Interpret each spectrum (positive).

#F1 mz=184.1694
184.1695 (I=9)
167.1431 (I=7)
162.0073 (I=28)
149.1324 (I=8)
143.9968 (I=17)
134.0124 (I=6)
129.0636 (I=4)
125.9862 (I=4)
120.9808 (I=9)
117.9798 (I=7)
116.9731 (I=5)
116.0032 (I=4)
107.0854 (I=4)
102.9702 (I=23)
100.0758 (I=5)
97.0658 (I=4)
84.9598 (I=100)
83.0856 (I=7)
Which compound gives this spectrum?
Tentative composition C11H22NO+. The call may need more than this one scan. Much of the strong signal is not assigned to this ion. Eluted at 4.4 min.

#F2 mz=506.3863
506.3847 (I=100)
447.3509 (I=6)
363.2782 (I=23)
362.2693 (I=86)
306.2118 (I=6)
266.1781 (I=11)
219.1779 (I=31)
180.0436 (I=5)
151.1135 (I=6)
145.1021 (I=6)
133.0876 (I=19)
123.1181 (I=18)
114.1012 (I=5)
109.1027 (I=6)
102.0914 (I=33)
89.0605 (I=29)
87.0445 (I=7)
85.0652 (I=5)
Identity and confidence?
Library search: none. Formula: undetermined. Fragments with one fitting formula: 102.0914 C5H12NO+, 87.0445 C4H7O2+, 85.0652 C5H9O+. Eluted at 4.5 min.

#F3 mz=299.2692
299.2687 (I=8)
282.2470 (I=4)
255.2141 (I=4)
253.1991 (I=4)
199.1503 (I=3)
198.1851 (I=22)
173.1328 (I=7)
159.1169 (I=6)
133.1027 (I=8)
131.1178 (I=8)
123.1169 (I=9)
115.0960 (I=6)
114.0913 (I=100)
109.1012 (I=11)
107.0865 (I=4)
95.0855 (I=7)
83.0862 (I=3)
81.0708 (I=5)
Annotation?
C17H35N2O2+; most likely C17H34N2O2 as [M+H]+. No structure assigned. Estimated probability 0.84. Eluted at 4.7 min.
Possible structures for C17H34N2O2 [M+H]+ (probability): 0.11 CCCCCCCCCCC(=O)NCCCCNC(C)=O (in silico); 0.89 something else
Peaks: 81.0708: C6H9+; 95.0855: C7H11+; 109.1012: C8H13+; 114.0913: C6H12NO+; 131.1178: C6H15N2O+; 159.1169: C12H15+; 198.1851: C12H24NO+; 299.2687: C17H35N2O2+ precursor

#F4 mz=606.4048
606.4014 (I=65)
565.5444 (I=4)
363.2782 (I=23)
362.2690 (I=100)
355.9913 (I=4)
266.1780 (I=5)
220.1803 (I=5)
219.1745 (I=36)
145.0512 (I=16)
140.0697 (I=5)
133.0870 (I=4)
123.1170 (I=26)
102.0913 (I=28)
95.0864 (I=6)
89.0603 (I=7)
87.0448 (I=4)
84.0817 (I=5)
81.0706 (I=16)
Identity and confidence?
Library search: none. Formula: undetermined. Fragments with one fitting formula: 102.0913 C5H12NO+, 89.0603 C4H9O2+. Eluted at 4.7 min.

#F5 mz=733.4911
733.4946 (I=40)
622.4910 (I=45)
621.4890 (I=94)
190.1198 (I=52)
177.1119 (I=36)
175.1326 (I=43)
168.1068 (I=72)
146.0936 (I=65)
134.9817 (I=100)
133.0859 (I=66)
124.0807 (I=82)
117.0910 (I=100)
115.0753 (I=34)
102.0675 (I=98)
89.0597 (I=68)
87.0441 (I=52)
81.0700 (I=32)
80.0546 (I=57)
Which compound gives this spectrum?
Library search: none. Formula: undetermined. Fragments with one fitting formula: 133.0859 C6H13O3+, 117.0910 C6H13O2+, 115.0753 C6H11O2+, 89.0597 C4H9O2+, 87.0441 C4H7O2+, 81.0700 C6H9+. Possible markers: 133.0859 (polyethylene glycol unit), 89.0597 (polyethylene glycol unit). Eluted at 6.4 min.

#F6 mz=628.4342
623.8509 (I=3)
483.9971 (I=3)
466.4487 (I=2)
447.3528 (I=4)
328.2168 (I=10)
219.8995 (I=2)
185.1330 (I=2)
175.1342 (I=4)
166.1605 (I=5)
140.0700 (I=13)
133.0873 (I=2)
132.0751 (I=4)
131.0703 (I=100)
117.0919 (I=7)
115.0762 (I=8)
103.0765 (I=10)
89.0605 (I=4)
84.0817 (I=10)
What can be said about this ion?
Tentative composition C34H63NO7P+. Estimated probability 0.81. Eluted at 4.7 min.
Peaks: 84.0817: C5H10N+; 115.0762: C6H11O2+; 117.0919: C6H13O2+; 131.0703: C6H11O3+; 140.0700: C7H10NO2+

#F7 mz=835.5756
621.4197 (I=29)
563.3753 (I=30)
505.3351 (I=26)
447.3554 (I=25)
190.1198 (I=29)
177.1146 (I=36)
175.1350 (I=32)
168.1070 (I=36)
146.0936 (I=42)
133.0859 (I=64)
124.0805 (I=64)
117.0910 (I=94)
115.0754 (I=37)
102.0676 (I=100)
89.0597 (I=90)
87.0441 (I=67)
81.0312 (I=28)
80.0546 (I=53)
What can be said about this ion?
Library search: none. Formula: undetermined. Fragments with one fitting formula: 133.0859 C6H13O3+, 117.0910 C6H13O2+, 115.0754 C6H11O2+, 89.0597 C4H9O2+, 87.0441 C4H7O2+. Possible markers: 133.0859 (polyethylene glycol unit), 89.0597 (polyethylene glycol unit). Eluted at 6.8 min.

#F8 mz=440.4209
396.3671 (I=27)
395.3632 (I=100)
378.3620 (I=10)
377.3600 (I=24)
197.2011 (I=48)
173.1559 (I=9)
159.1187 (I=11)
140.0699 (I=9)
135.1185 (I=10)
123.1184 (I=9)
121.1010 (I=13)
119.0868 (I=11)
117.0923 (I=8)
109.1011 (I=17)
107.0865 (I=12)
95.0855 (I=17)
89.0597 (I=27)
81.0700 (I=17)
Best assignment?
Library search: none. Tentative formulas, best first: C26H54N3O2+, score 0.26. Neutral losses: C2H7N to 395.3632. Fragments with one fitting formula: 121.1010 C9H13+, 109.1011 C8H13+, 95.0855 C7H11+, 89.0597 C4H9O2+, 81.0700 C6H9+. Possible markers: 89.0597 (polyethylene glycol unit). Eluted at 5.0 min.

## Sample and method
Organism or sample type: Zea mays with Bacillus subtilis
MS platform: Q-Exactive
Preparation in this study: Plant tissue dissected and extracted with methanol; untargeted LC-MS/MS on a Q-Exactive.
Treatment: Bacillus subtilis inoculation
Extract: methanol
Material: corn plant tissue
Study: Corn-Bacillus Interaction V
Accession: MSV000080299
